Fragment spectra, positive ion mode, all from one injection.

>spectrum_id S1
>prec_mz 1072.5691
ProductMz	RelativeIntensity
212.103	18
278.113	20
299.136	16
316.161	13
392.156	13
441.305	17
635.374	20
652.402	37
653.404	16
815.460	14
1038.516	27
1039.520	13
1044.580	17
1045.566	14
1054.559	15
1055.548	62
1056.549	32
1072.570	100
Likely formula C50H77N11O15 ([M+H]+, ion C50H78N11O15+). Retention time: 4.9 min.
Annotated peaks: 212.103 C9H14N3O3+; 1044.580 C49H78N11O14+; 1045.566 C49H77N10O15+; 1054.559 C50H76N11O14+; 1055.548 C50H75N10O15+; 1072.570 C50H78N11O15+ precursor

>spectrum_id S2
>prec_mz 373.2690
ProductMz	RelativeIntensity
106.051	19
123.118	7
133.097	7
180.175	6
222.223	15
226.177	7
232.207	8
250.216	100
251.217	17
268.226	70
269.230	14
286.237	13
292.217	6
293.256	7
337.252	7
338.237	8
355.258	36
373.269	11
Ion formula probably C19H37N2O5+. Retention time: 3.6 min.
Candidates for C19H36N2O5 [M+H]+, with the chance of each: Lipoxamycin, CC(C)CCCC(=O)CCCCCCC(=O)CCN(O)C(=O)C(N)CO, p=39%; 2-amino-N-(3,10-dioxohexadecyl)-N,3-dihydroxypropanamide, CCCCCCC(=O)CCCCCCC(=O)CCN(O)C(=O)C(N)CO, p=10%; none of these, p=51%
Annotated peaks: 106.051 C3H8NO3+; 123.118 C9H15+; 133.097 C5H13N2O2+; 180.175 C12H22N+; 222.223 C15H28N+; 232.207 C16H26N+; 250.216 C16H28NO+; 268.226 C16H30NO2+; 286.237 C16H32NO3+; 337.252 C19H33N2O3+; 355.258 C19H35N2O4+; 373.269 C19H37N2O5+ precursor

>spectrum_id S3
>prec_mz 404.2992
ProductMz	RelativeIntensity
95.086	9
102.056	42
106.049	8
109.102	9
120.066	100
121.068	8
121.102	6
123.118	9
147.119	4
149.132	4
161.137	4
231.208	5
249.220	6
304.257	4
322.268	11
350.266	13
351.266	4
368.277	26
Likely formula C21H41NO6 ([M+H]+, ion C21H42NO6+). Retention time: 4.7 min.
Annotated peaks: 95.086 C7H11+; 102.056 C4H8NO2+; 109.102 C8H13+; 120.066 C4H10NO3+; 121.102 C9H13+; 123.118 C9H15+; 149.132 C11H17+

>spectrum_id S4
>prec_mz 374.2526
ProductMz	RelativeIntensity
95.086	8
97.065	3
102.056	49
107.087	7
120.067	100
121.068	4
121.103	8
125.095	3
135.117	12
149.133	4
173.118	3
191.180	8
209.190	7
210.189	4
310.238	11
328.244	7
Likely formula C19H35NO6 ([M+H]+, ion C19H36NO6+). Some main peaks are unassigned, so the spectrum may be mixed. Retention time: 5.2 min.

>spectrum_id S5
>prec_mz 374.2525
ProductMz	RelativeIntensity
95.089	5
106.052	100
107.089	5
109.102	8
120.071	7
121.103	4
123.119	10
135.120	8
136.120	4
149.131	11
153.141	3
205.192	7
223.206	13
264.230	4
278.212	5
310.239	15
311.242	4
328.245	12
Composition C19H36NO6+; not identified further. This scan alone may not settle the call. Some main peaks are unassigned, so the spectrum may be mixed. Retention time: 5.3 min.

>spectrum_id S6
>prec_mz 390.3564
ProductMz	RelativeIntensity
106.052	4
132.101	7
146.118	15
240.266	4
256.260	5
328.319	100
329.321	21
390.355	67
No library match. Ranked ion formulas (unconfirmed): C22H48NO4+, score 0.43. Retention time: 5.6 min.

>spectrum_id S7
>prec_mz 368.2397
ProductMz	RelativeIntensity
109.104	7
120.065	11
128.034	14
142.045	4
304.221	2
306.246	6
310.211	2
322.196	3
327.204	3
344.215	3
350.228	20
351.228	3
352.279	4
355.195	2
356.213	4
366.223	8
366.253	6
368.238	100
Ion formula probably C18H35NNaO5+. Another ion of the same compound would help confirm this. Retention time: 4.6 min.

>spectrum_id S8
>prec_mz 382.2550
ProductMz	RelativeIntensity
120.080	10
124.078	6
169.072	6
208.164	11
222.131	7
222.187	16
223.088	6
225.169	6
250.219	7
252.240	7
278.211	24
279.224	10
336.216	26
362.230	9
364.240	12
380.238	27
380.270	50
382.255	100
Ion formula probably C19H37NNaO5+. This scan alone may not settle the call. Retention time: 5.1 min.

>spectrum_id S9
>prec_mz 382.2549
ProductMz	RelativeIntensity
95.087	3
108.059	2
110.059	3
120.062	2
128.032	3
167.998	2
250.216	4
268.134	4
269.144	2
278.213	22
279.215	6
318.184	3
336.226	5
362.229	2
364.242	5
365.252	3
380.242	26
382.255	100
Ion formula probably C19H37NNaO5+. This scan alone may not settle the call. Retention time: 5.1 min.

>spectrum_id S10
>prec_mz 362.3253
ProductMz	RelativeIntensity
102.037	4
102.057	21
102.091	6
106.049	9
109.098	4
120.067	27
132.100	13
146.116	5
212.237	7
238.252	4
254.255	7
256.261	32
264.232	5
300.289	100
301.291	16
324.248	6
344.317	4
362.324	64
Ion formula probably C20H44NO4+. Retention time: 5.0 min.
Annotated peaks: 102.091 C5H12NO+; 106.049 C3H8NO3+; 120.067 C4H10NO3+; 212.237 C14H30N+; 264.232 C17H30NO+; 300.289 C18H38NO2+; 344.317 C20H42NO3+; 362.324 C20H44NO4+ precursor

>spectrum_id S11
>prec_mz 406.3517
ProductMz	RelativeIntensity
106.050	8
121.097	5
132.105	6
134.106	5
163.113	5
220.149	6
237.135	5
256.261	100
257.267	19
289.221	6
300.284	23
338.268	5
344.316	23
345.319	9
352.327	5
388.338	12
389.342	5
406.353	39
Composition C22H48NO5+; not identified further. This scan alone may not settle the call. Retention time: 5.1 min.

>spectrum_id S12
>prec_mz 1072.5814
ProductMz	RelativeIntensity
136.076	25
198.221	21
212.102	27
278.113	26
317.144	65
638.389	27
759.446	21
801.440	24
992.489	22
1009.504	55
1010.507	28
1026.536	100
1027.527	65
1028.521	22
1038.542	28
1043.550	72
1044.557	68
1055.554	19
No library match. Formula: undetermined. Losses from the precursor: NH3 to 1055.554, C2H4 to 1044.557, C2H7N to 1027.527. Retention time: 4.4 min.

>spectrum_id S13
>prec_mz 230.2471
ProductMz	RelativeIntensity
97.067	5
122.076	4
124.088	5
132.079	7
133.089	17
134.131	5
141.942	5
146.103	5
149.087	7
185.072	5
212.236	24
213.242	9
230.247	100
Ion formula probably C14H32NO+. Retention time: 4.9 min.

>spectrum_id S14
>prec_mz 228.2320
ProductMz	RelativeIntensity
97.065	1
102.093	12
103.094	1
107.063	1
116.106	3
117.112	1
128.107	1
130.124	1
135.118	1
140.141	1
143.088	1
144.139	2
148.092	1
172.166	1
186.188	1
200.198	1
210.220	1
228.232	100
Ion formula probably C14H30NO+. Retention time: 6.5 min.

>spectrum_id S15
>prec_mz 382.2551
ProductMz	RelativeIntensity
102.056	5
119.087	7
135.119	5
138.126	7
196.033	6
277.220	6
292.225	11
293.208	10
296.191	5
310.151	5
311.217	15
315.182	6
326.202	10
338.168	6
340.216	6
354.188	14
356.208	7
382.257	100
Composition C19H37NNaO5+; not identified further. This scan alone may not settle the call. Retention time: 4.6 min.

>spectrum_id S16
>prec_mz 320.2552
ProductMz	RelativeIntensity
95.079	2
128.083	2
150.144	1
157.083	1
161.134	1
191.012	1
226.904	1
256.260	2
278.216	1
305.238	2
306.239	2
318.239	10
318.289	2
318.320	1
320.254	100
Composition C18H35NNaO2+; not identified further. Another ion of the same compound would help confirm this. Retention time: 6.3 min.

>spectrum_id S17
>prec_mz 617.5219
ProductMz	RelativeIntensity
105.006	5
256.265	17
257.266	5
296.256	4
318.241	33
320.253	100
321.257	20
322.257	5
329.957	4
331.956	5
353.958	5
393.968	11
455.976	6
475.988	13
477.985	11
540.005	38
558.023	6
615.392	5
Ion formula probably C36H70N2NaO4+. Retention time: 6.4 min.
Annotated peaks: 105.006 C3H2N2NaO+; 256.265 C16H34NO+; 296.256 C16H35NNaO2+

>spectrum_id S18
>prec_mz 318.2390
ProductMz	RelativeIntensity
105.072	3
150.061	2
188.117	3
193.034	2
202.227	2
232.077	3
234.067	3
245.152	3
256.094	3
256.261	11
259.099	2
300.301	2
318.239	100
Ion formula probably C18H33NNaO2+. Another ion of the same compound would help confirm this. Retention time: 6.0 min.

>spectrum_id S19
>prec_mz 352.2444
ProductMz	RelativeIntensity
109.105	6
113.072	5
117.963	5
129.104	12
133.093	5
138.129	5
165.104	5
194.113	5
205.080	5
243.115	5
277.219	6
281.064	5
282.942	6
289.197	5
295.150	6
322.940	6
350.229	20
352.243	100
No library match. Formula: undetermined. Fragments with one fitting formula: 138.129 C9H16N+, 113.072 C5H9N2O+. Retention time: 3.9 min.

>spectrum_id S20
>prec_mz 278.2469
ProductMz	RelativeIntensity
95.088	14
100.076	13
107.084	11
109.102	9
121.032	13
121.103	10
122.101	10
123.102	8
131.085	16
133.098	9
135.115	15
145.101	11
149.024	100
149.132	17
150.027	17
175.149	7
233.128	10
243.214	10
Ion formula probably C18H32NO+. Some main peaks are unassigned, so the spectrum may be mixed. Retention time: 6.4 min.

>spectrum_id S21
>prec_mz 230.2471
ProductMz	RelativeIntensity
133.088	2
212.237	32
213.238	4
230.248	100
Likely formula C14H31NO ([M+H]+, ion C14H32NO+). Retention time: 4.9 min.
Candidates for C14H31NO [M+H]+, with the chance of each: 14-aminotetradecan-1-ol, NCCCCCCCCCCCCCCO, p=18%; 12-(dimethylamino)dodecan-6-ol, CCCCCC(O)CCCCCCN(C)C, p=15%; none of these, p=67%
Annotated peaks: 212.237 C14H30N+; 230.248 C14H32NO+ precursor

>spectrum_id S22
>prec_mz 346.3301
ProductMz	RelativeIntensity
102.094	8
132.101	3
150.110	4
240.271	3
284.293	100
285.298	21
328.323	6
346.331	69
[M+H]+ of C20H43NO3; a weak lead is 2-[2-(2-hydroxyethoxy)ethyl-tetradecylamino]ethanol, CCCCCCCCCCCCCCN(CCO)CCOCCO or something close to it. Class: Organonitrogen compounds. Retention time: 5.6 min.
Candidates for C20H43NO3 [M+H]+, with the chance of each: 2-[2-(2-hydroxyethoxy)ethyl-tetradecylamino]ethanol, CCCCCCCCCCCCCCN(CCO)CCOCCO, p=62%; none of these, p=38%
Annotated peaks: 284.293 C18H38NO+; 328.323 C20H42NO2+; 346.331 C20H44NO3+ precursor

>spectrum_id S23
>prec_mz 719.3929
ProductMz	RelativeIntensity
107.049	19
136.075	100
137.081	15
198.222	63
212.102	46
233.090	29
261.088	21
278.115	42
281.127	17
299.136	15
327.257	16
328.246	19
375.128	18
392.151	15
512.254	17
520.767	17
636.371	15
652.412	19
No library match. Formula: undetermined. Retention time: 5.4 min.

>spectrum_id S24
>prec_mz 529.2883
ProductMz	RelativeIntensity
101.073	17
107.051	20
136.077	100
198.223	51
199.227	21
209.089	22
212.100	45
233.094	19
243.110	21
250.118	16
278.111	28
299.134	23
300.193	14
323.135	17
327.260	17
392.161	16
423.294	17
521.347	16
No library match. Formula: undetermined. Fragments with one fitting formula: 136.077 C8H10NO+. Retention time: 4.4 min.

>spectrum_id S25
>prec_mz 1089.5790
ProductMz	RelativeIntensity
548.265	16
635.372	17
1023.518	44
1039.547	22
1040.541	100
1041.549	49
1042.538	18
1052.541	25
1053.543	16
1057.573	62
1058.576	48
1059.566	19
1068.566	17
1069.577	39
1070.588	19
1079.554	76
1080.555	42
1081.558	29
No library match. Formula: undetermined. Losses from the precursor: HF to 1069.577, CH2O to 1059.566. Retention time: 5.4 min.

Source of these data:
Organism or sample type: Bacillus subtilis
Instrument: maXis
Run type: standard
Strain: EA-CB0015
Dataset: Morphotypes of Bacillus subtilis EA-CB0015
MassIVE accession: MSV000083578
